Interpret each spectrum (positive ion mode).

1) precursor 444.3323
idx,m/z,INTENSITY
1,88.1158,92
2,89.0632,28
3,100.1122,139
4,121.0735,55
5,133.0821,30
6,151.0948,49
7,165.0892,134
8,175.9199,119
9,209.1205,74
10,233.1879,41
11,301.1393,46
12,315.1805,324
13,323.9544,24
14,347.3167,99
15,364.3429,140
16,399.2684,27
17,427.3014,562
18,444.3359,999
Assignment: Composition C24H46NO6+; not identified further. This scan alone may not settle the call. tR 1.1 min.

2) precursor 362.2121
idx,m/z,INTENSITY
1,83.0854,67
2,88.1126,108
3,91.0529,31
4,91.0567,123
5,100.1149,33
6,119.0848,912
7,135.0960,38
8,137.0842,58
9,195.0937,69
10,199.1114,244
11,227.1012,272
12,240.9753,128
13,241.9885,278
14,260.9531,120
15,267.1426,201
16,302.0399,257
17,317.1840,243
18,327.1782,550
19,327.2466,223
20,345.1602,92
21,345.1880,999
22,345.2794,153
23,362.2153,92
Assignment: Ion formula probably C24H28NO2+. tR 1.2 min.

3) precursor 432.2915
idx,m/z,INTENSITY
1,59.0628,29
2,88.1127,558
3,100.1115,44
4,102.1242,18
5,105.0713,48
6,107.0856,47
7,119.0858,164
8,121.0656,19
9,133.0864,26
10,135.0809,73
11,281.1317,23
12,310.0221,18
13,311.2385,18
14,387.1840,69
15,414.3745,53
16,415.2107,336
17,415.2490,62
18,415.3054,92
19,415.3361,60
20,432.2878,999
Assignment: Small ions: 119.0858 C9H11+, 107.0856 C8H11+, 100.1115 C6H14N+, 88.1127 C5H14N+. No confident formula. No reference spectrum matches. tR 1.3 min.

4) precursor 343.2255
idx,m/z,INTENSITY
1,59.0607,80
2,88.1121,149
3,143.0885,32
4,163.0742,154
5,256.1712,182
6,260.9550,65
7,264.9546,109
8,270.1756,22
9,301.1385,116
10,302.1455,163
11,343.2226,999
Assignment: Small ions: 88.1121 C5H14N+, 59.0607 C2H7N2+. No confident formula. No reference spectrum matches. tR 1.2 min.

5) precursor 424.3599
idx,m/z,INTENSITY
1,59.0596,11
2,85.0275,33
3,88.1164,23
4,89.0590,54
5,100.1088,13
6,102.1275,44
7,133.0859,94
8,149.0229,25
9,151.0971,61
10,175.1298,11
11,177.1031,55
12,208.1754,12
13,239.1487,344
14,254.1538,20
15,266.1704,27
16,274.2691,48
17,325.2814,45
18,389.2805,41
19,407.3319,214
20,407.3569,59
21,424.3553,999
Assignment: Precursor loses NH3 to 407.3319. Small ions: 102.1275 C6H16N+, 89.0590 C4H9O2+. Possible markers: 89.0590 (polyethylene glycol unit). No confident formula. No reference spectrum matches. tR 1.2 min.

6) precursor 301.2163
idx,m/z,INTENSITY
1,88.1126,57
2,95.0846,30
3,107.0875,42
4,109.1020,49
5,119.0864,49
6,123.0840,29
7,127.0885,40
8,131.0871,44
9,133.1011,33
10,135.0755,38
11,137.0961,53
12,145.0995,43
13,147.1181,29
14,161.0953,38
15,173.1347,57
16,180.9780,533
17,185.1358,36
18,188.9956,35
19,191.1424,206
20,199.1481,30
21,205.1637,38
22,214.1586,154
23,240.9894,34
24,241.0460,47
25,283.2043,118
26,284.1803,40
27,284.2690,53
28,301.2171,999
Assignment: Ion formula probably C20H29O2+. This scan alone may not settle the call. tR 1.4 min.

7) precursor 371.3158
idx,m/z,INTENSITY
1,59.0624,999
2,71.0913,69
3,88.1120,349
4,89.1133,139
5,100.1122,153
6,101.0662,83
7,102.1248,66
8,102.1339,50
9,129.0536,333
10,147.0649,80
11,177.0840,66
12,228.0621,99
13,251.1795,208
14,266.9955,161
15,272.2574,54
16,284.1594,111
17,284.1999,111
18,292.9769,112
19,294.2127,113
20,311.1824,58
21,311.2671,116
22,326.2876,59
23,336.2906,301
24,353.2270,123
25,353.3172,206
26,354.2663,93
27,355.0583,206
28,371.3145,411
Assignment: Small ions: 100.1122 C6H14N+, 88.1120 C5H14N+. No confident formula. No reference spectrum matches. tR 1.4 min.

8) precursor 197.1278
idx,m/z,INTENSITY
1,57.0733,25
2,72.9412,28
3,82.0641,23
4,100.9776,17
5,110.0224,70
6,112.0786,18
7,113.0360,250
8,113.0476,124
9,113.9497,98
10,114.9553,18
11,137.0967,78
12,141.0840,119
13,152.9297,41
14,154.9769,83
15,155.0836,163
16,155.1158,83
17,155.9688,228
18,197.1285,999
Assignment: Ion formula probably C10H17N2O2+. This scan alone may not settle the call. tR 1.4 min.

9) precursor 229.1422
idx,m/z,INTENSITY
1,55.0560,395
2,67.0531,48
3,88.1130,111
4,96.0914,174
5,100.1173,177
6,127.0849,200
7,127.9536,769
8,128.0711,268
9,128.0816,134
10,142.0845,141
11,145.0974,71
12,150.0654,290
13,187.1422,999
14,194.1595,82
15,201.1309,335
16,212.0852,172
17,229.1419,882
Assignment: Small ions: 128.0816 C5H10N3O+, 88.1130 C5H14N+. No confident formula. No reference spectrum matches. tR 1.2 min.

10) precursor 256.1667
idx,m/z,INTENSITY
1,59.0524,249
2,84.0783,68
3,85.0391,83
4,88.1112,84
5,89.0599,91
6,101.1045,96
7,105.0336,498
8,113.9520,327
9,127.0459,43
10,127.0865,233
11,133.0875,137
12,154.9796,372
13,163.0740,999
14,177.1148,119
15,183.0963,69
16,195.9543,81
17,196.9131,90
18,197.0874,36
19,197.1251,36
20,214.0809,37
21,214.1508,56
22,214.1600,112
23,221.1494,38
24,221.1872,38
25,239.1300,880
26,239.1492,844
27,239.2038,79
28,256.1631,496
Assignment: Ion formula probably C12H22N3O3+. This scan alone may not settle the call. tR 1.4 min.

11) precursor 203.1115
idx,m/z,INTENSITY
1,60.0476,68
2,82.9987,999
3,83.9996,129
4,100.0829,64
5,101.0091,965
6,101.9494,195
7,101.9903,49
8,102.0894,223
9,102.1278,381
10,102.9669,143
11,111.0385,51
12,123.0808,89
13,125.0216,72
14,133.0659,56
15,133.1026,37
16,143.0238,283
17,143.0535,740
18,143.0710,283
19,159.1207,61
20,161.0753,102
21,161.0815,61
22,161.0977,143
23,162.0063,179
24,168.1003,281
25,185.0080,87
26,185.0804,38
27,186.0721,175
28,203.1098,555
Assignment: No confident formula. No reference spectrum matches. tR 1.3 min.

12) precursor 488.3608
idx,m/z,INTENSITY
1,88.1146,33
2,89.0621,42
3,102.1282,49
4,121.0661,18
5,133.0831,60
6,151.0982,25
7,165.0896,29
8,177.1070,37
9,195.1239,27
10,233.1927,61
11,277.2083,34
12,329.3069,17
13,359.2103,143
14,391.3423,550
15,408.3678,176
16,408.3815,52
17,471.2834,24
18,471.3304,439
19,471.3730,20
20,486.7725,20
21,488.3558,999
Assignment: Ion formula probably C26H50NO7+. This scan alone may not settle the call. tR 1.3 min.
Annotated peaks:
  195.1239 C8H19O5+
  391.3423 C22H47O5+ (C4H3NO2 lost)
  471.3304 C26H47O7+ (NH3 lost)
  488.3558 C26H50NO7+ (precursor)
Possible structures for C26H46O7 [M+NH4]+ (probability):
  0.41 CC(C)(C)CC(C)(C)c1ccc(OCCOCCOCCOCCOCCOCCO)cc1
  0.59 not listed

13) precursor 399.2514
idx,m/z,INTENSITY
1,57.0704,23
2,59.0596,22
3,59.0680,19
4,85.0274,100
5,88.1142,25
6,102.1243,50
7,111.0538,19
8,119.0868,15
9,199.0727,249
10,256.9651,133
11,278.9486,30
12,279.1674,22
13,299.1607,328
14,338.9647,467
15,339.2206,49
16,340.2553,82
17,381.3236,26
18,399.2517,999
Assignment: Ion formula probably C18H40O7P+. tR 1.3 min.

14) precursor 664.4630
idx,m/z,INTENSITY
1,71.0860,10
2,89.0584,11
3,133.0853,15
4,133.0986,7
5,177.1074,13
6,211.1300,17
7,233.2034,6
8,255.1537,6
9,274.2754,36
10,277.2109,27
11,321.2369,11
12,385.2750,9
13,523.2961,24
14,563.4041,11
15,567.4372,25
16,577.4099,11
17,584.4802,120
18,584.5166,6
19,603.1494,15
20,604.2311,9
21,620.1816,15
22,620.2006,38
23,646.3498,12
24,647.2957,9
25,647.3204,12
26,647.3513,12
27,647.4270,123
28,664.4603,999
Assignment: Composition C34H66NO11+; not identified further. This scan alone may not settle the call. tR 1.1 min.

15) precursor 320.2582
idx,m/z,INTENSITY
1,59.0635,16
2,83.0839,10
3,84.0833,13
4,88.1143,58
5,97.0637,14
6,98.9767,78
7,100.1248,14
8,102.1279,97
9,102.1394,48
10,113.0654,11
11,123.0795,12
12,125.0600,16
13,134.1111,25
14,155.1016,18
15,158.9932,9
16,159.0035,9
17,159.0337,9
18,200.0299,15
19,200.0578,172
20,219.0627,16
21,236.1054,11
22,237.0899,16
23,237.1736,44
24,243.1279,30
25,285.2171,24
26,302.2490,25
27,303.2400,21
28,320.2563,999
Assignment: Ion formula probably C20H34NO2+. tR 1.4 min.

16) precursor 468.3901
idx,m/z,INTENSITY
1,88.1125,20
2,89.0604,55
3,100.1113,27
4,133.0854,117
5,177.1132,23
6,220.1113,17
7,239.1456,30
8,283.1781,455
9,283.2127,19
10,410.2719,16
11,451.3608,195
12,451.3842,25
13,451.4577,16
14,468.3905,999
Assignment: Composition C24H54NO7+; not identified further. tR 1.2 min.

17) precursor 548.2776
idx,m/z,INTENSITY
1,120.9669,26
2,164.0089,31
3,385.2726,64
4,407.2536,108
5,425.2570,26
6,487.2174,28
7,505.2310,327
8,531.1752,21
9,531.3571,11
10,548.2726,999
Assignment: A weak lead: LPE 22:6, C27H44NO7P, [M+Na]+. tR 1.2 min.
Annotated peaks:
  164.0089 C2H8NNaO4P+
  505.2310 C25H39NaO7P+ (C2H5N lost)
  548.2726 C27H44NNaO7P+ (precursor)

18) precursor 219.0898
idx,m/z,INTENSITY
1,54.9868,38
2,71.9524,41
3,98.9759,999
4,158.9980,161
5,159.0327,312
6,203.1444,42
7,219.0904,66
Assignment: Likely metal adduct ion. tR 1.2 min.

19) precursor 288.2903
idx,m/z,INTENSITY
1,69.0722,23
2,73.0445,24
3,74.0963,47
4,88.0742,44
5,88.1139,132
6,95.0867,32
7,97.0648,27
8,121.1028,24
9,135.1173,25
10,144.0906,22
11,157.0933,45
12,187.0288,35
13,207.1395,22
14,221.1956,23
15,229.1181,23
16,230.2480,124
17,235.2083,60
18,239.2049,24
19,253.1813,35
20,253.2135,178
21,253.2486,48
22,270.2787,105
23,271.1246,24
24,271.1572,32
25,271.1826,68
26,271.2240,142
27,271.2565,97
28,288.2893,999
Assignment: Ion formula probably C17H38NO2+. tR 1.4 min.

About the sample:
Species: Mus musculus
Run details: genotype: db/m; health: control; enos background: +/+; material: retina
Data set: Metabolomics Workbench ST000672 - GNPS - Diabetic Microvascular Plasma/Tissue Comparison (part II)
